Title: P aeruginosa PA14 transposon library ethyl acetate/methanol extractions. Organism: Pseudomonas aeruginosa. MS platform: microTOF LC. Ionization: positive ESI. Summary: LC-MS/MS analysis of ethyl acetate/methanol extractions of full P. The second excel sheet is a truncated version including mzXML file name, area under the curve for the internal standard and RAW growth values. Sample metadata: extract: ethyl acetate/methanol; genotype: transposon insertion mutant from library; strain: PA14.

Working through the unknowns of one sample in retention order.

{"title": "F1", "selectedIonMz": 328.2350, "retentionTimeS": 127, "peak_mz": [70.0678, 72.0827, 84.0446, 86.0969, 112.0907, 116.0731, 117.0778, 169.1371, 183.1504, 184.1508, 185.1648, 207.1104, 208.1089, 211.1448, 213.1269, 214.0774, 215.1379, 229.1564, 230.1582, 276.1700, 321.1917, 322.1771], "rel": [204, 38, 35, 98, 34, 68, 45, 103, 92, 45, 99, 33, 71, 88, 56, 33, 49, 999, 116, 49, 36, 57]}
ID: Best ion formula, uncertain: C14H34NO7+. This spectrum alone may not be enough to confirm it. Much of the strong signal is not assigned to this ion.

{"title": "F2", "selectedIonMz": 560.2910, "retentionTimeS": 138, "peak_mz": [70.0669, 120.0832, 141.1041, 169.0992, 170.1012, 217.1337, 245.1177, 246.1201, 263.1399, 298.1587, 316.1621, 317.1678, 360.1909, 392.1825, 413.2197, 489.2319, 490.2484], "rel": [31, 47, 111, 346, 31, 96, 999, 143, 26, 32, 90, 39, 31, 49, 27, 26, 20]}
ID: C24H42N5O10+; most likely C24H41N5O10 as [M+H]+. No structure assigned. A better scan would help confirm this.
Possible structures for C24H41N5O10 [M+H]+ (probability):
  CCC(C)C(NC(=O)C(CCC(=O)O)NC(=O)C(N)C(C)O)C(=O)N1CCCC1C(=O)NC(C(=O)O)C(C)O (in silico) 0.09
  CC(C)CC(NC(=O)C(CCC(=O)O)NC(=O)C(N)C(C)O)C(=O)N1CCCC1C(=O)NC(C(=O)O)C(C)O (in silico) 0.05
  none of these 0.86
Annotated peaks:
  141.1041 = C7H13N2O+
  169.0992 = C13H13+
  217.1337 = C13H17N2O+
  245.1177 = C15H17O3+

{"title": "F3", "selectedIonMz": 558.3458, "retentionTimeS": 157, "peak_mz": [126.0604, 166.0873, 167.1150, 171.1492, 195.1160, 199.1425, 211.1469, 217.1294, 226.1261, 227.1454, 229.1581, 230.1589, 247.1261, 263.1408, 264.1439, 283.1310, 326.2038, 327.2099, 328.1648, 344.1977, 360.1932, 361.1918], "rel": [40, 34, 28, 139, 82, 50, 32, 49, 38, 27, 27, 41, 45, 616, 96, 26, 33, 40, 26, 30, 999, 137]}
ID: Best ion formula, uncertain: C28H44N7O5+. This ion alone may not settle the call.
Annotated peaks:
  171.1492 = C9H19N2O+
  195.1160 = C15H15+
  217.1294 = C8H17N4O3+
  230.1589 = C9H20N5O2+
  247.1261 = C10H19N2O5+
  360.1932 = C19H26N3O4+

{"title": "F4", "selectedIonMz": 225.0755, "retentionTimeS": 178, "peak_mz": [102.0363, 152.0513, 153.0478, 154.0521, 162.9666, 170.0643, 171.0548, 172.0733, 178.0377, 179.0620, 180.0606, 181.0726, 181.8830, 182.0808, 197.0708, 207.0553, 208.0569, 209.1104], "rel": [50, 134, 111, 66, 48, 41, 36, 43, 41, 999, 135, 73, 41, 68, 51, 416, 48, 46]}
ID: Best ion formula, uncertain: C12H9N4O+.

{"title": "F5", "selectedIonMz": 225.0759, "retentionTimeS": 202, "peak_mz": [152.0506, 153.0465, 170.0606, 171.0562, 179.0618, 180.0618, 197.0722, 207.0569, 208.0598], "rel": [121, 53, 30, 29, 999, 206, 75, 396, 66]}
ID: Best ion formula, uncertain: C12H9N4O+.

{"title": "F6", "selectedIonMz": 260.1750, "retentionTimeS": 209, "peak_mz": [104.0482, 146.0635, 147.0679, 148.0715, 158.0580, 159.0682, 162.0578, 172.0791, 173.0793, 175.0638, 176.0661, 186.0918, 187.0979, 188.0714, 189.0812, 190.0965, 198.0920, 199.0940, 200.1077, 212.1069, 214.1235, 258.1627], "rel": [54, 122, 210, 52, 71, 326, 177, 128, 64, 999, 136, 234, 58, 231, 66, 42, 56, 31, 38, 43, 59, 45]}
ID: Likely calcium adduct ion: CaC15H26N+.

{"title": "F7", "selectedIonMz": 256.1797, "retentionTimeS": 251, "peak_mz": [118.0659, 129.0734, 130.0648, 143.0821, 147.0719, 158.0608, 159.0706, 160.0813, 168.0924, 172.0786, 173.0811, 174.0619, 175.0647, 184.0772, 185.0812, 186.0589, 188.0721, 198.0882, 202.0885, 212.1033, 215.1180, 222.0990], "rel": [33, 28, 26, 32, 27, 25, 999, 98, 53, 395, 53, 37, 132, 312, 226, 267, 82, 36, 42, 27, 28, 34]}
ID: Likely calcium adduct ion: CaC12H28N2O+. A better scan would help confirm this.

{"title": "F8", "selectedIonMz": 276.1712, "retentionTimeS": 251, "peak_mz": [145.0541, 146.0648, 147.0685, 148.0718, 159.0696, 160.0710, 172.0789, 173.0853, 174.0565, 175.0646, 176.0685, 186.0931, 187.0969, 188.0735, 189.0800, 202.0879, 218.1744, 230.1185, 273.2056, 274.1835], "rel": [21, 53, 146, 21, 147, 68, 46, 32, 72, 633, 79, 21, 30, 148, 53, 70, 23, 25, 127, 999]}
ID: Best ion formula, uncertain: C15H22N3O2+. This spectrum alone may not be enough to confirm it.

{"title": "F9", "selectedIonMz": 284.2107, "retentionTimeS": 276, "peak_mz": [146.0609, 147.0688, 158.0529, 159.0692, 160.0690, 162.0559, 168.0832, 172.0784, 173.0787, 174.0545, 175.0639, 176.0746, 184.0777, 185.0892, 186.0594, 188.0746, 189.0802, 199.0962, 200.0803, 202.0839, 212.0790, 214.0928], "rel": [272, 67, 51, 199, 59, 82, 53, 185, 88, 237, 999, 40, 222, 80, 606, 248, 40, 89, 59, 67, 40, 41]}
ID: Likely calcium adduct ion: CaC14H32N2O+. A better scan would help confirm this.

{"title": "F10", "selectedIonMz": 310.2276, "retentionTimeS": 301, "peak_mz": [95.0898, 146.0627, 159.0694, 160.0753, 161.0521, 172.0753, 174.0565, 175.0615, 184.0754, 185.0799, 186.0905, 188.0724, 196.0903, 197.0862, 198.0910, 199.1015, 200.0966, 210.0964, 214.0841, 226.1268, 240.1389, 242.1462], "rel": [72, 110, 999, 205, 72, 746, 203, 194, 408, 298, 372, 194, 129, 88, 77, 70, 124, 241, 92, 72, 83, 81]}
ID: Likely calcium adduct ion: CaC16H34N2O+.

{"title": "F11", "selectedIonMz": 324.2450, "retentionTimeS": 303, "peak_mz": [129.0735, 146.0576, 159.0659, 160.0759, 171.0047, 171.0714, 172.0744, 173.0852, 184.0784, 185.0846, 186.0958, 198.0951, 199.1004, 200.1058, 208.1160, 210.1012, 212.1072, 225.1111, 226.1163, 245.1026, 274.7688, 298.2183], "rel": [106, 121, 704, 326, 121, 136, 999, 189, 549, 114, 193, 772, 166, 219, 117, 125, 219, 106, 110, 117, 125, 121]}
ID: Likely calcium adduct ion: CaC17H36N2O+.

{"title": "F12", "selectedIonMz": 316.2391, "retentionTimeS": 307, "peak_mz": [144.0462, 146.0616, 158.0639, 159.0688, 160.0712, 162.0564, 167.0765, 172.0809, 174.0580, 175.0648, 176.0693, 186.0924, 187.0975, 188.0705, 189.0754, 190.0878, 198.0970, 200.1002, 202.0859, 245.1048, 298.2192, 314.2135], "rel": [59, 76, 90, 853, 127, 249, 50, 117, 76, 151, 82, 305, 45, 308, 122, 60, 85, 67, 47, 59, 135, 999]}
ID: Likely calcium adduct ion: CaC15H36N2O2+. A better scan would help confirm this.

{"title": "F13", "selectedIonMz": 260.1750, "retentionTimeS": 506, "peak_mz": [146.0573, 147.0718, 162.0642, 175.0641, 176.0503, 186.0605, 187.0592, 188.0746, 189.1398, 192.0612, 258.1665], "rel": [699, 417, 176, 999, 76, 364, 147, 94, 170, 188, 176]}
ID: Likely calcium adduct ion: CaC11H28N2O2+.
